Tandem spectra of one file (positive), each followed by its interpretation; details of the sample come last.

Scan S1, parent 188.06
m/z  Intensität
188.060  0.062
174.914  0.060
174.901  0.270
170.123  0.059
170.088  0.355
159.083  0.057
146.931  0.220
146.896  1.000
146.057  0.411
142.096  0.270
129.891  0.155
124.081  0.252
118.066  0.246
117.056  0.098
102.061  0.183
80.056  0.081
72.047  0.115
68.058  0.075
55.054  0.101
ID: Reads as inorganic or metal-containing ion. A better scan would help confirm this. (p = 0.78). Eluted at 5.7 min.

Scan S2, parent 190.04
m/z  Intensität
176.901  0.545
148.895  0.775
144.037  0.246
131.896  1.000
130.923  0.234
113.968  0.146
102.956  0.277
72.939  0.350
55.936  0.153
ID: Reads as inorganic or metal-containing ion. (p = 0.80). Eluted at 5.7 min.

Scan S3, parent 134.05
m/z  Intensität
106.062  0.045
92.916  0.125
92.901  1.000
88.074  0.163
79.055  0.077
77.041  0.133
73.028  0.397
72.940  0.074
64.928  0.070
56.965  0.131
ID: Reads as inorganic or metal-containing ion. A better scan would help confirm this. (p = 0.78) The spectrum may be mixed. Eluted at 5.7 min.

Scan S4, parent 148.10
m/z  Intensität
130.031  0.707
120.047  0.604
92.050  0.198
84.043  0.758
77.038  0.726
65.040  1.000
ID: Reads as inorganic or metal-containing ion. A better scan would help confirm this. (p = 0.78). Eluted at 5.7 min.

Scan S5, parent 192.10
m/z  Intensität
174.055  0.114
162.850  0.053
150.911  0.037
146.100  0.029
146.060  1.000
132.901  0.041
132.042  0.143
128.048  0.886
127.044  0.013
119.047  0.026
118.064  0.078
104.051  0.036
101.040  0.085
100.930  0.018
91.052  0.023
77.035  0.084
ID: Reads as inorganic or metal-containing ion. A better scan would help confirm this. (p = 0.78). Eluted at 5.7 min.

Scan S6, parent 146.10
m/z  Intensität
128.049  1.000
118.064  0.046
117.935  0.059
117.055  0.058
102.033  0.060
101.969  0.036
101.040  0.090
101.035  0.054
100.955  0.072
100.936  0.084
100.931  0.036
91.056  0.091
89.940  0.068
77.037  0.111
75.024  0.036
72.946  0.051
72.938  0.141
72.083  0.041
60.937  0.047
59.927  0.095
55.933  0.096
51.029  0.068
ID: Reads as inorganic or metal-containing ion. A better scan would help confirm this. (p = 0.78). Eluted at 5.7 min.

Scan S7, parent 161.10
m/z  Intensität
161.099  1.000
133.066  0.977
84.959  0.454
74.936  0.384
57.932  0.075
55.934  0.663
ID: Reads as inorganic or metal-containing ion. A better scan would help confirm this. (p = 0.78). Eluted at 5.7 min.

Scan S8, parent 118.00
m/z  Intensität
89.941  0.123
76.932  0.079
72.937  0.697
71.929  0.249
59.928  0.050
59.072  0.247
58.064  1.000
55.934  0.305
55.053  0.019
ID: Reads as inorganic or metal-containing ion. (p = 0.80). Eluted at 5.7 min.

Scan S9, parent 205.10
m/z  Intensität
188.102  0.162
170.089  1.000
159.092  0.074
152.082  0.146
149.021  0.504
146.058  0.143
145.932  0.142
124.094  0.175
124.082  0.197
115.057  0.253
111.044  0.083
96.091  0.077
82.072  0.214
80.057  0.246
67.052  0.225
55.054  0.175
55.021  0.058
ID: Reads as inorganic or metal-containing ion. A better scan would help confirm this. (p = 0.78). Eluted at 5.7 min.

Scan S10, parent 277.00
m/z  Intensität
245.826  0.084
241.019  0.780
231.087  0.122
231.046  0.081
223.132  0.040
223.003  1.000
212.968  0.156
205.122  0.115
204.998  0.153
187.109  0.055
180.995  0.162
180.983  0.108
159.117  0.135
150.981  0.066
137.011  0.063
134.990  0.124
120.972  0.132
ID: Reads as inorganic or metal-containing ion. A better scan would help confirm this. (p = 0.78). Eluted at 5.7 min.

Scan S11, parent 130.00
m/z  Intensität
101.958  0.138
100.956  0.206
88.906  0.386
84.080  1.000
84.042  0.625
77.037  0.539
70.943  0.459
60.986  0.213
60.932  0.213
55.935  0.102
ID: Reads as inorganic or metal-containing ion. A better scan would help confirm this. (p = 0.78). Eluted at 5.7 min.

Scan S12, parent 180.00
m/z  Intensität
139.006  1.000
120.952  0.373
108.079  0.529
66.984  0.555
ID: Reads as inorganic or metal-containing ion. A better scan would help confirm this. (p = 0.78). Eluted at 5.7 min.

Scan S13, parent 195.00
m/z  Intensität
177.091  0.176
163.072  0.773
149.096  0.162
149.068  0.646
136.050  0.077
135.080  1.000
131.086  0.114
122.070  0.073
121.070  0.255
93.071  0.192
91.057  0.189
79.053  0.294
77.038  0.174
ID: No confident match or formula. Eluted at 5.7 min.

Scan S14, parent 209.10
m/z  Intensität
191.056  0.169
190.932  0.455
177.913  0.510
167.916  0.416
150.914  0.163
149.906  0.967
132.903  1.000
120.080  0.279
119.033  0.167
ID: Reads as inorganic or metal-containing ion. (p = 0.80). Eluted at 5.7 min.

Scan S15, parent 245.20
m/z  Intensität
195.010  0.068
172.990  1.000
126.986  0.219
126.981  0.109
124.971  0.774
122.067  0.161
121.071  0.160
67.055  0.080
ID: Reads as inorganic or metal-containing ion. A better scan would help confirm this. (p = 0.78). Eluted at 5.7 min.

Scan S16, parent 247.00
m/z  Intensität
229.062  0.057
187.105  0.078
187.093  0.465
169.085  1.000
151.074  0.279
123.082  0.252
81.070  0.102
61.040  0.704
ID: Reads as inorganic or metal-containing ion. A better scan would help confirm this. (p = 0.78). Eluted at 5.7 min.

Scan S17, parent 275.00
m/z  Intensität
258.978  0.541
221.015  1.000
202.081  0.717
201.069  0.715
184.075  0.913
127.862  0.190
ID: Reads as inorganic or metal-containing ion. A better scan would help confirm this. (p = 0.78). Eluted at 5.7 min.

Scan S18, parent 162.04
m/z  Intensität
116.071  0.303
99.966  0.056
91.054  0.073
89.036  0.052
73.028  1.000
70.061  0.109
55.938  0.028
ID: Fragments with one fitting formula: 73.028 C3H5O2+. Eluted at 5.7 min.

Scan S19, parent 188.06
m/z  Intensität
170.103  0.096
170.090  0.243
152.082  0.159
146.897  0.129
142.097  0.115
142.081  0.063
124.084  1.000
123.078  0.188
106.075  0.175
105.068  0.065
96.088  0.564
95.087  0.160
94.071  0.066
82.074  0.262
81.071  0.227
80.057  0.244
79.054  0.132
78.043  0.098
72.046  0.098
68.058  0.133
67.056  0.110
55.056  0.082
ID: Reads as inorganic or metal-containing ion. A better scan would help confirm this. (p = 0.78). Eluted at 5.7 min.

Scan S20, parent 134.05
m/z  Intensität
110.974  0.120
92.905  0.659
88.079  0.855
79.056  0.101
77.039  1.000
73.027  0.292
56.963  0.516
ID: Reads as inorganic or metal-containing ion. A better scan would help confirm this. (p = 0.78). Eluted at 5.8 min.

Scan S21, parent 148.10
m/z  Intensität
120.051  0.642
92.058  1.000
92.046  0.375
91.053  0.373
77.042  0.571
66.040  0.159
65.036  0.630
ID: Reads as inorganic or metal-containing ion. A better scan would help confirm this. (p = 0.78). Eluted at 5.8 min.

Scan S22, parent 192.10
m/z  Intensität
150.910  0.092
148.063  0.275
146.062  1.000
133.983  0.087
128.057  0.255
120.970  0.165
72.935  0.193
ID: Reads as inorganic or metal-containing ion. A better scan would help confirm this. (p = 0.78). Eluted at 5.8 min.

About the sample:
Organism or sample type: Mus musculus
MS platform: ABI Sciex 5600 TripleTOF
Treatment: none (chow diet)
Material: serum
Genotype: wild type
Sample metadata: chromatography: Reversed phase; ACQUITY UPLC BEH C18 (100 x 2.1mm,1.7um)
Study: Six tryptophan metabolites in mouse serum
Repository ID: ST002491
